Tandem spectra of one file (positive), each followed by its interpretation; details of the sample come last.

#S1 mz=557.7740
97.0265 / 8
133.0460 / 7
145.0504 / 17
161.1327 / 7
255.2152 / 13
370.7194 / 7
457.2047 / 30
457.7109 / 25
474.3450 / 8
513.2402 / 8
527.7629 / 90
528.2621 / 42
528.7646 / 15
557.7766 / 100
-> Mass differences fit CH2O to 527.7629. By mass alone: 161.1327 C12H17+. tR 3.4 min.

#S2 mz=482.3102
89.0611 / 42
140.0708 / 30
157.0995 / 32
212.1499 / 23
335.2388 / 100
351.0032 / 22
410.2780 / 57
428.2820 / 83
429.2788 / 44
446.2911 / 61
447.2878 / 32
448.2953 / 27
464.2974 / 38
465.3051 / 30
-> Mass differences fit H2O to 464.2974, 2 H2O to 446.2911. tR 3.3 min.

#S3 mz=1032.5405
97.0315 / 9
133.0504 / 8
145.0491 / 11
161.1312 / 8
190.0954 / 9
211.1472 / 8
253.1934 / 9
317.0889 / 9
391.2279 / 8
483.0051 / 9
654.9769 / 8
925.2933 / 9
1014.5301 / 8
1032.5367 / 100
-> Tentatively Dehydrotomatine, CC1CCC2(NC1)OC1CC3C4CC=C5CC(OC6OC(CO)C(OC7OC(CO)C(O)C(OC8OCC(O)C(O)C8O)C7OC7OC(CO)C(O)C(O)C7O)C(O)C6O)CCC5(C)C4CCC3(C)C1C2C or a related isomer (C50H81NO21, [M+H]+). tR 3.4 min.

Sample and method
Source: Homo sapiens
MS platform: impact
Clinical group: healthy
Material: feces
Extract: ethanol-water (9:1)
Method: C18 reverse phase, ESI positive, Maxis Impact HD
Time: day 18
Data set: Malawi Legume Study
Keywords: Stool, metabolomics
Repository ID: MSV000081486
